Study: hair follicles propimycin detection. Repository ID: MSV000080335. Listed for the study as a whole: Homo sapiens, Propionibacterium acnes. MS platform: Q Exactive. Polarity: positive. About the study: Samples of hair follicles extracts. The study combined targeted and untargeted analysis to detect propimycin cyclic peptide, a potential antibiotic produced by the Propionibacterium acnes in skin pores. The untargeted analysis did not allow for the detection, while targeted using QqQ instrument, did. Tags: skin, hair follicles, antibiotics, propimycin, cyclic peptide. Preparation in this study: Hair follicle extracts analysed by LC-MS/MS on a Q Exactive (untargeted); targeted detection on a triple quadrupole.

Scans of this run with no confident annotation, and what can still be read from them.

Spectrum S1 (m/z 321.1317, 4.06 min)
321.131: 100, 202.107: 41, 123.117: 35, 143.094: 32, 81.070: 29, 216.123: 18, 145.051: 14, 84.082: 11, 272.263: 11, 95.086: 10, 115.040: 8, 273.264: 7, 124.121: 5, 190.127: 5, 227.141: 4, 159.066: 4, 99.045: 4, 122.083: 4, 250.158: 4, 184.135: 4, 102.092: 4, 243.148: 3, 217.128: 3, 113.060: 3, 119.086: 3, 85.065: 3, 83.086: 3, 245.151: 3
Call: Fragments with one fitting formula: 119.086 C9H11+, 115.040 C5H7O3+, 113.060 C6H9O2+, 102.092 C5H12NO+, 99.045 C5H7O2+, 95.086 C7H11+, 85.065 C5H9O+, 83.086 C6H11+, 81.070 C6H9+.

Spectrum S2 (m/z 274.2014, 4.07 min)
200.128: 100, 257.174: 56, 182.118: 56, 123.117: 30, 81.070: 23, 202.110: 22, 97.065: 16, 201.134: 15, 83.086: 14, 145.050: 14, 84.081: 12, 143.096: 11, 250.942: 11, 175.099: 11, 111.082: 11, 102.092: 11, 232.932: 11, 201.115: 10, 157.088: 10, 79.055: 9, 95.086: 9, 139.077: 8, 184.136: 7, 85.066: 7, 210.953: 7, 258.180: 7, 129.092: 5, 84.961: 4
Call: Neutral losses: NH3 to 257.174. Ranked ion formulas (unconfirmed): C14H28NO4+, score 0.95. If right, neutral C14H27NO4, [M+H]+. If C14H28NO4+: fragments: 257.174 C14H25O4+, 200.128 C10H18NO3+, 145.050 C6H9O4+, 129.092 C7H13O2+, 102.092 C5H12NO+, 97.065 C6H9O+, 95.086 C7H11+, 85.066 C5H9O+, 84.081 C5H10N+, 83.086 C6H11+, 81.070 C6H9+, 79.055 C6H7+.

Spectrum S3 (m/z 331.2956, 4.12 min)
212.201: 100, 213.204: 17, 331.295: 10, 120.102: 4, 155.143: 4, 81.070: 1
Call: Tentatively CCCCCCCCCC(=O)NCCC[N+](C)(C)CC(O)CO (C18H39N2O3, [M]+). Likely class: Fatty Acyls.
Peaks:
  212.201 = C13H26NO+
  331.295 = C18H39N2O3+ precursor
Candidates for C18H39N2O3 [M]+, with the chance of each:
  CCCCCCCCCC(=O)NCCC[N+](C)(C)CC(O)CO 0.51
  something else 0.49

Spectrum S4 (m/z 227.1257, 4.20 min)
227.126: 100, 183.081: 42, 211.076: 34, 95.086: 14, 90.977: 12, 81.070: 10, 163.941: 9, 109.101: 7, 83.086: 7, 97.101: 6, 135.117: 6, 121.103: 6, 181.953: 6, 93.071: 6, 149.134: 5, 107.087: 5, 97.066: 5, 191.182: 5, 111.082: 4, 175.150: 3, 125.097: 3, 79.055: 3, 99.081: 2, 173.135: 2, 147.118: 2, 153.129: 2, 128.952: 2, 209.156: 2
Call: Best ion formula, uncertain: C10H20NaO4+. A better scan would help confirm this.

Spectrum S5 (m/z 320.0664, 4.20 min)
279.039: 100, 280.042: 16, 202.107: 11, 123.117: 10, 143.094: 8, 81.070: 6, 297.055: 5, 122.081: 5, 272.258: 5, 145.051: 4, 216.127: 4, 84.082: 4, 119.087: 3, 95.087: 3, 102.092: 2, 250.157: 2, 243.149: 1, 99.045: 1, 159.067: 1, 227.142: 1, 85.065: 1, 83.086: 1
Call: Fragments with one fitting formula: 81.070 C6H9+. Ranked ion formulas (unconfirmed): C10H20KNO6P+, score 0.10.

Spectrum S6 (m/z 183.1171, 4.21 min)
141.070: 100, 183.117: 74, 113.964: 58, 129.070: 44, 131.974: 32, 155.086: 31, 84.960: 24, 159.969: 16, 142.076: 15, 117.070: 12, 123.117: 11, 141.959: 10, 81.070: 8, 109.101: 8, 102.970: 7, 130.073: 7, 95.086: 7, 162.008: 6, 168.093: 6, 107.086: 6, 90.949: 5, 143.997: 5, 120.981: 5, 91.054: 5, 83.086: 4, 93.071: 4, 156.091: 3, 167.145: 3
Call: Best ion formula, uncertain: C14H15+.
Peaks:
  81.070 = C6H9+
  83.086 = C6H11+
  91.054 = C7H7+ (C7H8 lost)
  95.086 = C7H11+ (C7H4 lost)
  107.086 = C8H11+ (C6H4 lost)
  117.070 = C9H9+ (C5H6 lost)
  129.070 = C10H9+ (C4H6 lost)
  141.070 = C11H9+ (C3H6 lost)
  155.086 = C12H11+ (C2H4 lost)
  183.117 = C14H15+ precursor

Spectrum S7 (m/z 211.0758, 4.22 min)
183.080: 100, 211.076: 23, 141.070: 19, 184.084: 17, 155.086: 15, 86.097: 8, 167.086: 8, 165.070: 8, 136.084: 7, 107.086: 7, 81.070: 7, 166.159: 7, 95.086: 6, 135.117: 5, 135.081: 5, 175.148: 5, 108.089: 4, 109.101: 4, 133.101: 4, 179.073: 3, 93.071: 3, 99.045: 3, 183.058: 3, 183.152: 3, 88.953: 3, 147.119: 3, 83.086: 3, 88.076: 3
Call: Best ion formula, uncertain: C14H11O2+.
Peaks:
  141.070 = C11H9+ (C3H2O2 lost)
  155.086 = C12H11+ (C2O2 lost)
  165.070 = C13H9+ (CH2O2 lost)
  167.086 = C13H11+ (CO2 lost)
  183.080 = C13H11O+ (CO lost)
  211.076 = C14H11O2+ precursor

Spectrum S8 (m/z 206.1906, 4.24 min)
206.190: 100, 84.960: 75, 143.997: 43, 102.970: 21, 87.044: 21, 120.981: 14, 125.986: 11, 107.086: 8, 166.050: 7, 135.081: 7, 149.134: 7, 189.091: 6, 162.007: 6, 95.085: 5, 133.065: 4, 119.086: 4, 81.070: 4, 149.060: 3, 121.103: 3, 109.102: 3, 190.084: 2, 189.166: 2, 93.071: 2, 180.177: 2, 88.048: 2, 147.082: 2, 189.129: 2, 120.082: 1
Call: Fragments with one fitting formula: 119.086 C9H11+, 107.086 C8H11+, 95.085 C7H11+.

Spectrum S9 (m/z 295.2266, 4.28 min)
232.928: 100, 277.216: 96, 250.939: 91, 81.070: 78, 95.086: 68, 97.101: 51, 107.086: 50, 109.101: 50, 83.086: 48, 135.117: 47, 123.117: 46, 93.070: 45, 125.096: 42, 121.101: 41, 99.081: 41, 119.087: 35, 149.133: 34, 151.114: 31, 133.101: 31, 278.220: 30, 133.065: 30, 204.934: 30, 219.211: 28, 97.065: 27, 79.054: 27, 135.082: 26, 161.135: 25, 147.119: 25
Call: Best ion formula, uncertain: C18H31O3+.
Peaks:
  79.054 = C6H7+
  81.070 = C6H9+
  83.086 = C6H11+
  93.070 = C7H9+
  95.086 = C7H11+
  97.065 = C6H9O+
  97.101 = C7H13+
  99.081 = C6H11O+
  107.086 = C8H11+
  109.101 = C8H13+
  125.096 = C8H13O+
  133.065 = C9H9O+
  133.101 = C10H13+
  149.133 = C11H17+
  219.211 = C16H27+ (C2H4O3 lost)
  277.216 = C18H29O2+ (H2O lost)

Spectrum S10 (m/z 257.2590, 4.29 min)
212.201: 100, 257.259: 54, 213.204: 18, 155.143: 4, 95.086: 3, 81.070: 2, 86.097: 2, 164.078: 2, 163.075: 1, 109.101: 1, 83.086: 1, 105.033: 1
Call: Likely N-[3-(dimethylamino)propyl]decanamide, CCCCCCCCCC(=O)NCCCN(C)C (C15H32N2O, [M+H]+). Likely class: Fatty Acyls.
Peaks:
  212.201 = C13H26NO+ (C2H7N lost)
  257.259 = C15H33N2O+ precursor
Candidates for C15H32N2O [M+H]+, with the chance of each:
  N-[3-(dimethylamino)propyl]decanamide, CCCCCCCCCC(=O)NCCCN(C)C 0.79
  something else 0.21

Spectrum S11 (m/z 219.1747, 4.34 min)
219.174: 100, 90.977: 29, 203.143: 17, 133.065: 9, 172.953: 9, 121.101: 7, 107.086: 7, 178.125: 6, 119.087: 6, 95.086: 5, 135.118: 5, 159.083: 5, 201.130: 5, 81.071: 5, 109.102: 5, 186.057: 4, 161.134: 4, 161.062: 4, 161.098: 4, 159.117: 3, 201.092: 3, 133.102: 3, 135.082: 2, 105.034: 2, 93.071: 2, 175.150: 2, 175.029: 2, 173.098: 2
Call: The ion is C15H23O+.

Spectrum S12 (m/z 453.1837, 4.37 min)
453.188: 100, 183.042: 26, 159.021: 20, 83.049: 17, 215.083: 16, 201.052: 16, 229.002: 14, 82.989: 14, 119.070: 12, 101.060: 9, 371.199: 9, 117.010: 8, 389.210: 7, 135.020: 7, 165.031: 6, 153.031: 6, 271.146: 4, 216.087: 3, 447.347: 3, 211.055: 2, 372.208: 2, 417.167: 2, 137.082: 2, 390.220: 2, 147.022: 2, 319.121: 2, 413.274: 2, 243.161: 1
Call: Fragments with one fitting formula: 119.070 C5H11O3+, 101.060 C5H9O2+, 83.049 C5H7O+.

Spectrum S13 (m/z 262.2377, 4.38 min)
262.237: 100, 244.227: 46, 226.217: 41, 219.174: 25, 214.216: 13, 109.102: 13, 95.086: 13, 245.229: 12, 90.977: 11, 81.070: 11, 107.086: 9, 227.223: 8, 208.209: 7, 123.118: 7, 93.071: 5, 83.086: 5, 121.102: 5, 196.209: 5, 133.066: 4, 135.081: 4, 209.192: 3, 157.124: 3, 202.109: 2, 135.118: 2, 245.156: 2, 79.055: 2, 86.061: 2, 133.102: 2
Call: Best ion formula, uncertain: C14H32NO3+.
Peaks:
  79.055 = C6H7+
  81.070 = C6H9+
  83.086 = C6H11+
  86.061 = C4H8NO+
  93.071 = C7H9+
  95.086 = C7H11+
  107.086 = C8H11+
  133.102 = C10H13+
  214.216 = C13H28NO+ (CH4O2 lost)
  226.217 = C14H28NO+ (2 H2O lost)
  244.227 = C14H30NO2+ (H2O lost)
  262.237 = C14H32NO3+ precursor

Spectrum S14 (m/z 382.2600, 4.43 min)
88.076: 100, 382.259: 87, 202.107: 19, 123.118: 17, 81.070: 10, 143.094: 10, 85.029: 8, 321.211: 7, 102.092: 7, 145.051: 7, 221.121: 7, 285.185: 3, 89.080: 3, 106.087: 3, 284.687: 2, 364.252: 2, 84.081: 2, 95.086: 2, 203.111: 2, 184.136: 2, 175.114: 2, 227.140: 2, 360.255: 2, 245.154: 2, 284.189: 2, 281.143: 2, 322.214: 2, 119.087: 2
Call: Best ion formula, uncertain: C21H36NO5+.
Peaks:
  81.070 = C6H9+
  85.029 = C4H5O2+
  88.076 = C4H10NO+
  102.092 = C5H12NO+
  202.107 = C9H16NO4+
  382.259 = C21H36NO5+ precursor

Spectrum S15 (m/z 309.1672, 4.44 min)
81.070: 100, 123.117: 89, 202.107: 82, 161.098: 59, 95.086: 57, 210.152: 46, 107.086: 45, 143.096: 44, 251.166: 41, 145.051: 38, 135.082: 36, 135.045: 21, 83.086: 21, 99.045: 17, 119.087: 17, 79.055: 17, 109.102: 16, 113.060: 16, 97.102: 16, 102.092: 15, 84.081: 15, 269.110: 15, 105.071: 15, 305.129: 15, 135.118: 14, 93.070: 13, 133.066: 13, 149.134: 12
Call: Fragments with one fitting formula: 145.051 C7H5N4+, 113.060 C6H9O2+, 105.071 C8H9+, 99.045 C5H7O2+, 97.102 C7H13+, 95.086 C7H11+, 93.070 C7H9+, 84.081 C5H10N+, 83.086 C6H11+, 81.070 C6H9+, 79.055 C6H7+.
